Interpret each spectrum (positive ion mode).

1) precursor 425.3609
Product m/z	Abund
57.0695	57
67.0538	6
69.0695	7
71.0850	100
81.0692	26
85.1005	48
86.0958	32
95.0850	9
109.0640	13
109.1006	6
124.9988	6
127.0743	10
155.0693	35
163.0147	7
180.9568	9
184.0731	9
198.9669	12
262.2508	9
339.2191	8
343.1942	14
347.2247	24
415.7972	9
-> By mass alone: 155.0693 C8H11O3+, 127.0743 C7H11O2+, 109.1006 C8H13+, 109.0640 C7H9O+, 95.0850 C7H11+, 86.0958 C5H12N+, 85.1005 C6H13+, 81.0692 C6H9+, 71.0850 C5H11+, 69.0695 C5H9+, 67.0538 C5H7+, 57.0695 C4H9+. No confident formula. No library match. Retention 16.3 min.

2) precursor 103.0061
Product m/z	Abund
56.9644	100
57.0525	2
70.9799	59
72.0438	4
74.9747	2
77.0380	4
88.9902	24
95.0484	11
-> Probably not a sample metabolite as such: calcium adduct ion, CaC2H7O2+. (p = 0.87). Retention 16.3 min.

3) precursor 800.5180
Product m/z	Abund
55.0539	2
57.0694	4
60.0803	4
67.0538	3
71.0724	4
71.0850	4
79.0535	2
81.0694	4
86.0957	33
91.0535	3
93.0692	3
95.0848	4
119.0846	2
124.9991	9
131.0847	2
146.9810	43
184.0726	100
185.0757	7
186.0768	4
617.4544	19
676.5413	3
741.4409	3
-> Tentative composition C44H76NNaO8P+. (p = 0.81). Retention 16.3 min.
Annotated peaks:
  146.9810 C2H5NaO4P+
  86.0957 C5H12N+
  81.0694 C6H9+
  60.0803 C3H10N+

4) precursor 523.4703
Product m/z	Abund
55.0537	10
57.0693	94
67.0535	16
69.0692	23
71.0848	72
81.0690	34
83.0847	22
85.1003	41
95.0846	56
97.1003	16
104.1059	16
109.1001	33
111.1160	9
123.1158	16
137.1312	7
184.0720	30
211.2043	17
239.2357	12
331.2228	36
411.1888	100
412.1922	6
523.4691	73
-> Composition C33H63O4+; not identified further. (p = 1.00). Retention 16.3 min.
Annotated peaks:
  523.4691 C33H63O4+ precursor
  239.2357 C16H31O+
  211.2043 C14H27O+
  137.1312 C10H17+
  123.1158 C9H15+
  111.1160 C8H15+
  109.1001 C8H13+
  97.1003 C7H13+
  95.0846 C7H11+
  85.1003 C6H13+
  83.0847 C6H11+
  81.0690 C6H9+
  71.0848 C5H11+
  69.0692 C5H9+
  67.0535 C5H7+
  57.0693 C4H9+
  55.0537 C4H7+

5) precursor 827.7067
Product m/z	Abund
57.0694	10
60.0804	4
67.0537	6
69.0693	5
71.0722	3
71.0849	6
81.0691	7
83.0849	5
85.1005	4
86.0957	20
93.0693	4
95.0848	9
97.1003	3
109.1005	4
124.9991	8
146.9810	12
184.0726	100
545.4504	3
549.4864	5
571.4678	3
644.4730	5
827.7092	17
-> By mass alone: 95.0848 C7H11+, 86.0957 C5H12N+, 81.0691 C6H9+, 71.0849 C5H11+, 69.0693 C5H9+, 67.0537 C5H7+, 57.0694 C4H9+. No confident formula. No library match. Retention 16.3 min.

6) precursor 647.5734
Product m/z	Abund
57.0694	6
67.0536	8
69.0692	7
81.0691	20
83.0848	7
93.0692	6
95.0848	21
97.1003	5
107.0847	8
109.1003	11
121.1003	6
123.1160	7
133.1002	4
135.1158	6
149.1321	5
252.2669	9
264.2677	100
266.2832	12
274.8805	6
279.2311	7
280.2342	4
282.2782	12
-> By mass alone: 135.1158 C10H15+, 123.1160 C9H15+, 121.1003 C9H13+, 109.1003 C8H13+, 107.0847 C8H11+, 97.1003 C7H13+, 95.0848 C7H11+, 93.0692 C7H9+, 83.0848 C6H11+, 81.0691 C6H9+, 69.0692 C5H9+, 67.0536 C5H7+, 57.0694 C4H9+. No confident formula. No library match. Retention 16.4 min.

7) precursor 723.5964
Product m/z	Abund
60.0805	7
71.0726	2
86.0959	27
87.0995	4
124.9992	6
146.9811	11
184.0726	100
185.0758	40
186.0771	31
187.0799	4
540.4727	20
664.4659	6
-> By mass alone: 86.0959 C5H12N+, 60.0805 C3H10N+. No confident formula. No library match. Retention 16.4 min.

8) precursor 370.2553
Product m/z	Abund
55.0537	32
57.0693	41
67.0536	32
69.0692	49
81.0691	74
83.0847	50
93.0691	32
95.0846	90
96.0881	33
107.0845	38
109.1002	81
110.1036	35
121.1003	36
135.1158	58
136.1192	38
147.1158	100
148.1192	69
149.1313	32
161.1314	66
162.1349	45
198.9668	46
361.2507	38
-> By mass alone: 161.1314 C12H17+, 149.1313 C11H17+, 147.1158 C11H15+, 135.1158 C10H15+, 121.1003 C9H13+, 109.1002 C8H13+, 107.0845 C8H11+, 95.0846 C7H11+, 93.0691 C7H9+, 83.0847 C6H11+, 81.0691 C6H9+, 69.0692 C5H9+, 67.0536 C5H7+, 57.0693 C4H9+, 55.0537 C4H7+. No confident formula. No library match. Retention 16.4 min.

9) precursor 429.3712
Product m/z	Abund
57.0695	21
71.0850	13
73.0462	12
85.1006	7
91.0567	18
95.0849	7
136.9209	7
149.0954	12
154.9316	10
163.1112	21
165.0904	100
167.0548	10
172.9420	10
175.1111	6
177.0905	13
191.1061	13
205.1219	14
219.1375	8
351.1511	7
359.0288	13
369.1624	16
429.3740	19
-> Tentative composition C29H49O2+. (p = 0.58). Retention 16.4 min.
Annotated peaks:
  429.3740 C29H49O2+ precursor
  191.1061 C12H15O2+
  177.0905 C11H13O2+
  175.1111 C12H15O+
  165.0904 C10H13O2+
  163.1112 C11H15O+
  149.0954 C10H13O+
  95.0849 C7H11+
  85.1006 C6H13+
  71.0850 C5H11+
  57.0695 C4H9+
Ranked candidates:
  Cc1c(C)c2c(c(C)c1O)C=CC(C)(CCCC(C)CCCC(C)CCCC(C)C)O2 as [M+H]+, p=0.14
  Cc1c(C)c2c(c(C)c1O)CCC(C)(CCCC(C)CCCC(C)CCCC(C)(C)O)O2 as [M+H-H2O]+, p=0.09
  not listed, p=0.77

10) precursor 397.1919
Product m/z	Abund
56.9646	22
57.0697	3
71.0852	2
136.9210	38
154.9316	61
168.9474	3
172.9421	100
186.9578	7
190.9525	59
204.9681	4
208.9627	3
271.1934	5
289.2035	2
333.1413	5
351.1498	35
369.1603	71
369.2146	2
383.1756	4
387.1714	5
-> Neutral losses: C2H4 to 369.1603, C2H6O to 351.1498. No confident formula. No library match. Retention 16.4 min.

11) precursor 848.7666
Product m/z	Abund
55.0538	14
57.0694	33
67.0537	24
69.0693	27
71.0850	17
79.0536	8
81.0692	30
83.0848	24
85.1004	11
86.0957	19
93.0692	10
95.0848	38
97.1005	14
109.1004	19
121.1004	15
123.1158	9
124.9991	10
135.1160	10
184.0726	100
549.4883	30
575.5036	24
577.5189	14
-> By mass alone: 135.1160 C10H15+, 123.1158 C9H15+, 121.1004 C9H13+, 109.1004 C8H13+, 97.1005 C7H13+, 95.0848 C7H11+, 93.0692 C7H9+, 86.0957 C5H12N+, 85.1004 C6H13+, 83.0848 C6H11+, 81.0692 C6H9+, 79.0536 C6H7+, 71.0850 C5H11+, 69.0693 C5H9+, 67.0537 C5H7+, 57.0694 C4H9+, 55.0538 C4H7+. No confident formula. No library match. Retention 16.4 min.

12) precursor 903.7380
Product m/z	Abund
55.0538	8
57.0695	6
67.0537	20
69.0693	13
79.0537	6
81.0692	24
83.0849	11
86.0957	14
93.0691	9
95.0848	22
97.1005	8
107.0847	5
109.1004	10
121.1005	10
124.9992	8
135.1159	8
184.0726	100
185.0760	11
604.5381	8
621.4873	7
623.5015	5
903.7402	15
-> By mass alone: 135.1159 C10H15+, 121.1005 C9H13+, 109.1004 C8H13+, 107.0847 C8H11+, 97.1005 C7H13+, 95.0848 C7H11+, 93.0691 C7H9+, 86.0957 C5H12N+, 83.0849 C6H11+, 81.0692 C6H9+, 79.0537 C6H7+, 69.0693 C5H9+, 67.0537 C5H7+, 57.0695 C4H9+, 55.0538 C4H7+. No confident formula. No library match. Retention 16.4 min.

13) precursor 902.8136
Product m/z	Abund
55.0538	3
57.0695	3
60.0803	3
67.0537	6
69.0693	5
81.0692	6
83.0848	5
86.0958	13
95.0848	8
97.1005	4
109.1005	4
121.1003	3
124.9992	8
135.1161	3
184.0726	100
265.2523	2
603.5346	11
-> By mass alone: 95.0848 C7H11+, 86.0958 C5H12N+, 83.0848 C6H11+, 81.0692 C6H9+, 67.0537 C5H7+. No confident formula. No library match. Retention 16.4 min.

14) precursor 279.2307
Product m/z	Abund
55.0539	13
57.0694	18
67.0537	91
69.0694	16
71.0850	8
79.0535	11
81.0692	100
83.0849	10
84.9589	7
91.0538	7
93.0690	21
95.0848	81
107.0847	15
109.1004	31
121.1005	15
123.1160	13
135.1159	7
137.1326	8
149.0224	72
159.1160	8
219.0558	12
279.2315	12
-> Tentatively the lipid FA 18:2;O (C18H32O3, [M+H-H2O]+). (p = 0.54). Retention 16.4 min.
Annotated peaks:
  279.2315 C18H31O2+ precursor
  135.1159 C10H15+ loss of C8H16O2
  123.1160 C9H15+ loss of C9H16O2
  121.1005 C9H13+ loss of C9H18O2
  109.1004 C8H13+ loss of C10H18O2
  107.0847 C8H11+ loss of C10H20O2
  95.0848 C7H11+ loss of C11H20O2
  93.0690 C7H9+ loss of C11H22O2
  91.0538 C7H7+ loss of C11H24O2
  83.0849 C6H11+ loss of C12H20O2
  81.0692 C6H9+ loss of C12H22O2
  79.0535 C6H7+
  71.0850 C5H11+
  69.0694 C5H9+
  67.0537 C5H7+
  57.0694 C4H9+
  55.0539 C4H7+

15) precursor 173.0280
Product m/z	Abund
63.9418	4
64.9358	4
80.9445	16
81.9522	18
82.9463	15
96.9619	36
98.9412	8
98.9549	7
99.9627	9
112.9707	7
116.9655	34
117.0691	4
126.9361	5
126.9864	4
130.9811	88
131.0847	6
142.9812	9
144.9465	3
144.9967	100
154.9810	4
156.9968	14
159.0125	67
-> Reads as inorganic or metal-containing ion. This scan alone may not settle the call. (p = 0.78). Retention 16.4 min.

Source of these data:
Species: Homo sapiens
MS platform: Orbitrap Fusion Lumos
Material: plasma (NIST SRM 1950)
Method: C18 HSS T3, positive mode
Extract: cold ethanol protein precipitation
Dataset: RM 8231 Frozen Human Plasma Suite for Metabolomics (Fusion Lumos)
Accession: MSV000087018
